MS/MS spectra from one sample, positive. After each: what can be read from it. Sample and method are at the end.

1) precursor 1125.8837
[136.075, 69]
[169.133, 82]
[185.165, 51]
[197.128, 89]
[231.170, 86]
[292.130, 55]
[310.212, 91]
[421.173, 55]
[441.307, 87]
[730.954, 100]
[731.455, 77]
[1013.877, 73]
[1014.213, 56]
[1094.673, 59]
Unknown. Observed at 306 s.

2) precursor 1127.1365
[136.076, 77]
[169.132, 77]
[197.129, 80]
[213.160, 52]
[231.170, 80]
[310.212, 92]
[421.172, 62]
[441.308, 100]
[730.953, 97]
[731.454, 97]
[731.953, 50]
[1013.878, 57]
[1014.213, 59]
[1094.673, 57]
Unknown. Observed at 307 s.

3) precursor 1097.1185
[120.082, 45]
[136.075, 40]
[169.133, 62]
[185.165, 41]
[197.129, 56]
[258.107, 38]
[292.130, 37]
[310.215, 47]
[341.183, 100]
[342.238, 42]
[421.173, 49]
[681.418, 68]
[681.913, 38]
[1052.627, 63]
Fragments with one fitting formula: 120.082 C8H10N+. Commonly read as 120.082 (phenylalanine immonium), though other structures fit. Observed at 309 s.

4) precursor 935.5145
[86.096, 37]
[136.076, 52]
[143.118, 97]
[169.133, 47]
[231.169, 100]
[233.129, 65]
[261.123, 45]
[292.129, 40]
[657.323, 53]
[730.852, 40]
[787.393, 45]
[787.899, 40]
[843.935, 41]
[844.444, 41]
Fragments with one fitting formula: 86.096 C5H12N+. Commonly read as 86.096 (leucine or isoleucine immonium), though other structures fit. Observed at 310 s.

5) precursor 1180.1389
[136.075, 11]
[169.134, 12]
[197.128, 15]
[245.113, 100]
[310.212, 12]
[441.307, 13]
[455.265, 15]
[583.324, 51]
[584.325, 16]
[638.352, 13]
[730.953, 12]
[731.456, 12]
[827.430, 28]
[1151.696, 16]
Fragments with one fitting formula: 169.134 C9H17N2O+. Observed at 311 s.

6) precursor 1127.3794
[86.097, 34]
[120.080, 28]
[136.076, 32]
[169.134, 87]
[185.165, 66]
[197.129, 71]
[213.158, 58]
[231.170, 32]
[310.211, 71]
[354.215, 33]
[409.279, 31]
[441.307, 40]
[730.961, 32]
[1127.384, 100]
Fragments with one fitting formula: 136.076 C8H10NO+, 120.080 C8H10N+, 86.097 C5H12N+. Commonly read as 136.076 (tyrosine immonium), 120.080 (phenylalanine immonium), 86.097 (leucine or isoleucine immonium), though other structures fit. Observed at 312 s.

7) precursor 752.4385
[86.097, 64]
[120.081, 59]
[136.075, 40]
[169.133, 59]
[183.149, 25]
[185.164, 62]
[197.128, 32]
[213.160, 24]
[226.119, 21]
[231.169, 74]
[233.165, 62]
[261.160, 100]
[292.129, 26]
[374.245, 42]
Fragments with one fitting formula: 120.081 C8H10N+, 86.097 C5H12N+. Commonly read as 120.081 (phenylalanine immonium), 86.097 (leucine or isoleucine immonium), though other structures fit. Observed at 314 s.

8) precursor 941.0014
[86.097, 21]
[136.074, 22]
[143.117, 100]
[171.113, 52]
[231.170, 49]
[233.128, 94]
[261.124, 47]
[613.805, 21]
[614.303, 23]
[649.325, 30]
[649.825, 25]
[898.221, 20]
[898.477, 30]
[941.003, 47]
Fragments with one fitting formula: 86.097 C5H12N+. Commonly read as 86.097 (leucine or isoleucine immonium), though other structures fit. Observed at 318 s.

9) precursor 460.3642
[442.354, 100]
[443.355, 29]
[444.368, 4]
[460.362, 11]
Ion formula probably C25H50NO6+. Estimated probability 0.72. Observed at 324 s.
Peak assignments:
  m/z 442.354 C25H48NO5+
  m/z 460.362 C25H50NO6+ (precursor)

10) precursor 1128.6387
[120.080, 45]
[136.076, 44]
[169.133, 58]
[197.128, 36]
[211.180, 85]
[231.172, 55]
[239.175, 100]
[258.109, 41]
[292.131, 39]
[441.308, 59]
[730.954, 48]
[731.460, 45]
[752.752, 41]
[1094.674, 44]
Fragments with one fitting formula: 120.080 C8H10N+. Commonly read as 120.080 (phenylalanine immonium), though other structures fit. Observed at 326 s.

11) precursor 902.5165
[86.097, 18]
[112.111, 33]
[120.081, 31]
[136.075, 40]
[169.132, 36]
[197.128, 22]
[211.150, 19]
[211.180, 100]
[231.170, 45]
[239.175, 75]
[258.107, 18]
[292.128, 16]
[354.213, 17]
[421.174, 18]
Fragments with one fitting formula: 120.081 C8H10N+, 112.111 C7H14N+, 86.097 C5H12N+. Commonly read as 120.081 (phenylalanine immonium), 86.097 (leucine or isoleucine immonium), though other structures fit. Observed at 331 s.

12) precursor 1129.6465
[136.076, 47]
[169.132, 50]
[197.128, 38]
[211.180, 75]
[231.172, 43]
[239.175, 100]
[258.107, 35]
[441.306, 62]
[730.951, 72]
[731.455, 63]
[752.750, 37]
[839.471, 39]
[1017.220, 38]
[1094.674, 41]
No annotation. Observed at 331 s.

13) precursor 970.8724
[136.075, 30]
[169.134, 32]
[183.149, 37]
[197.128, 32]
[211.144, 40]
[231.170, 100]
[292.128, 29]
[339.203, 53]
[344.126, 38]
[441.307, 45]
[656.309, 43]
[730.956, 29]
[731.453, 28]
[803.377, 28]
Fragments with one fitting formula: 169.134 C9H17N2O+. Observed at 332 s.

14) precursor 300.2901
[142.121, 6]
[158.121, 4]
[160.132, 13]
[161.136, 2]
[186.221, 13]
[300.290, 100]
Likely formula C18H37NO2 ([M+H]+, ion C18H38NO2+). Estimated probability 0.84. Observed at 333 s.
Peak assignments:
  m/z 142.121 C8H16NO+
  m/z 160.132 C8H18NO2+
  m/z 186.221 C12H28N+
  m/z 300.290 C18H38NO2+ (precursor)
Candidates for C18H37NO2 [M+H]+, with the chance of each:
  0.36 decyl 8-aminooctanoate, CCCCCCCCCCOC(=O)CCCCCCCN
  0.64 something else

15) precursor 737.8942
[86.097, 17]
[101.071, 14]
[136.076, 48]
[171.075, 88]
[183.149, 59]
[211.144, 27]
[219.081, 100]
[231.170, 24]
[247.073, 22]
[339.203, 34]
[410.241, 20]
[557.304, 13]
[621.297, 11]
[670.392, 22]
Fragments with one fitting formula: 101.071 C4H9N2O+, 86.097 C5H12N+. Commonly read as 86.097 (leucine or isoleucine immonium), though other structures fit. Observed at 333 s.

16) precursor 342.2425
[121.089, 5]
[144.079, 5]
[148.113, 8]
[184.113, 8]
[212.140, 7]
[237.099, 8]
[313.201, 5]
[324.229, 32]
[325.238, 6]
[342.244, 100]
Ion formula probably C22H32NO2+. Observed at 338 s.

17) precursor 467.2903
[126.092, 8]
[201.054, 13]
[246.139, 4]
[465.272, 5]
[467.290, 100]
Ion formula probably C28H39N2O4+. Estimated probability 0.54. Observed at 349 s.
Peak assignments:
  m/z 201.054 C12H9O3+
  m/z 246.139 C19H18+•
  m/z 467.290 C28H39N2O4+ (precursor)

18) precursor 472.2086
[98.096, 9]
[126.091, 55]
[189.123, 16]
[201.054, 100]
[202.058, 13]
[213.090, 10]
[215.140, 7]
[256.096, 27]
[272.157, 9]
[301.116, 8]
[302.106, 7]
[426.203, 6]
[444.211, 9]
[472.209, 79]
Fragments with one fitting formula: 98.096 C6H12N+. Tentative formulas, best first: C24H30N3O7+ (score 0.26, explains 90%). Observed at 350 s.

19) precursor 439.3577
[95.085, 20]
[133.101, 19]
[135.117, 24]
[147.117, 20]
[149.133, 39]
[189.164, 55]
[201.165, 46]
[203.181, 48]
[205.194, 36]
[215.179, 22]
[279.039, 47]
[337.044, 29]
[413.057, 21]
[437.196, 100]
Composition C30H47O2+; not identified further. Observed at 376 s.

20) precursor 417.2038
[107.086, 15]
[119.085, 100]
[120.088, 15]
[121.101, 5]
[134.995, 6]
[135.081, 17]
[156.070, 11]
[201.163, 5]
Fragments with one fitting formula: 135.081 C9H11O+, 121.101 C9H13+, 119.085 C9H11+, 107.086 C8H11+. Tentative formulas, best first: C19H33N2O6S+ (score 0.10, explains 100%). Observed at 377 s.

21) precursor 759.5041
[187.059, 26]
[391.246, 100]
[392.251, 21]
Ion formula probably C42H72NaO10+. Estimated probability 0.76. Observed at 405 s.
Peak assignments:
  m/z 187.059 C8H11O5+

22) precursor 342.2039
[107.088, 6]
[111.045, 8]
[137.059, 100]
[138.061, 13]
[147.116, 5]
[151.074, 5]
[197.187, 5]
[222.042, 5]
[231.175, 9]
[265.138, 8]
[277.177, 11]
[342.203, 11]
Tentatively Phe-C10:0, CCCCCCCCCC(=O)NC(Cc1ccccc1)C(=O)O (C19H29NO3, [M+Na]+). Likely class: Carboxylic acids and derivatives. This ion alone may not settle the call. Estimated probability 0.69. Observed at 411 s.
Peak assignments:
  m/z 111.045 C6H7O2+
  m/z 137.059 C8H9O2+
  m/z 147.116 C11H15+
  m/z 151.074 C9H11O2+
  m/z 231.175 C16H23O+
  m/z 277.177 C15H26NaO3+
  m/z 342.203 C19H29NNaO3+ (precursor)

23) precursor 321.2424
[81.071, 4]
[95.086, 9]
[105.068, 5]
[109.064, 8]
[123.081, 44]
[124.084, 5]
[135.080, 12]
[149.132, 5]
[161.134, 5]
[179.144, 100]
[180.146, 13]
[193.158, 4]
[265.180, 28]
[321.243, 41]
Likely formula C20H32O3 ([M+H]+, ion C20H33O3+). Estimated probability 0.71. Observed at 429 s.
Peak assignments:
  m/z 95.086 C7H11+
  m/z 109.064 C7H9O+
  m/z 123.081 C8H11O+
  m/z 135.080 C9H11O+
  m/z 149.132 C11H17+
  m/z 179.144 C12H19O+
  m/z 193.158 C13H21O+
  m/z 265.180 C16H25O3+
  m/z 321.243 C20H33O3+ (precursor)
Candidates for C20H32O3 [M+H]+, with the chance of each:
  0.06 12,15-Epoxy-13,14-dimethyloctadeca-12,14,16-trienoic acid, CC=Cc1oc(CCCCCCCCCCC(=O)O)c(C)c1C
  0.04 CCCCCc1oc(C=CCCCCCCC(=O)O)c(C)c1C (in silico)
  0.04 CCCCCCCC=C1C(=O)C=CC1CCCCCCC(=O)O
  0.86 something else

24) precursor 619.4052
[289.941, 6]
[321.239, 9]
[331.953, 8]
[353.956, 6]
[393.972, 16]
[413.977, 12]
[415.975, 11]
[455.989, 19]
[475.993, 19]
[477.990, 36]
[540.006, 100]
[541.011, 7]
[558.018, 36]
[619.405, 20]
Ion formula probably C30H60NaO11+. Much of the strong signal is not assigned to this ion. Observed at 470 s.

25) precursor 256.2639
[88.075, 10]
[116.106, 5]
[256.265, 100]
Likely formula C16H33NO ([M+H]+, ion C16H34NO+). This scan alone may not settle the call. Estimated probability 0.82. Observed at 499 s.
Peak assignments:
  m/z 88.075 C4H10NO+
  m/z 116.106 C6H14NO+
  m/z 256.265 C16H34NO+ (precursor)
Candidates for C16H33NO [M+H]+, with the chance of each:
  0.28 Palmitamide, CCCCCCCCCCCCCCCC(N)=O
  0.04 N-tetradecylacetamide, CCCCCCCCCCCCCCNC(C)=O
  0.68 something else

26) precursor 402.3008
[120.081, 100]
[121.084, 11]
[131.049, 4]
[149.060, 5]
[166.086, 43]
Tentatively the lipid FA 16:1 amide of phenylalanine (C25H39NO3, [M+H]+). Estimated probability 0.68. Observed at 502 s.
Peak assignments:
  m/z 120.081 C8H10N+
  m/z 131.049 C9H7O+
  m/z 149.060 C9H9O2+
  m/z 166.086 C9H12NO2+

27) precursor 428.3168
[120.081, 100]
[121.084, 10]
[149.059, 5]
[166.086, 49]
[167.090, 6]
Tentatively the lipid FA 18:2 amide of phenylalanine (C27H41NO3, [M+H]+). Estimated probability 0.68. Observed at 517 s.
Peak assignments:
  m/z 120.081 C8H10N+
  m/z 149.059 C9H9O2+
  m/z 166.086 C9H12NO2+

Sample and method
Source given for the study: food fermentation metagenome
Acquired on: maXis
Preparation in this study: Standard ethanol extraction; C18 reversed-phase UHPLC on a Bruker maXis Impact, positive polarity LC-MS/MS.
Extract: ethanol
Food category: Cheese_cow_semi_hard_or_soft
Material: washed cheese
Method: C18 RP-UHPLC, positive, maXis Impact
Study: GFOP - Food - Plate7 cheese
Keywords: Global FoodOmics Food cheese untargeted
MassIVE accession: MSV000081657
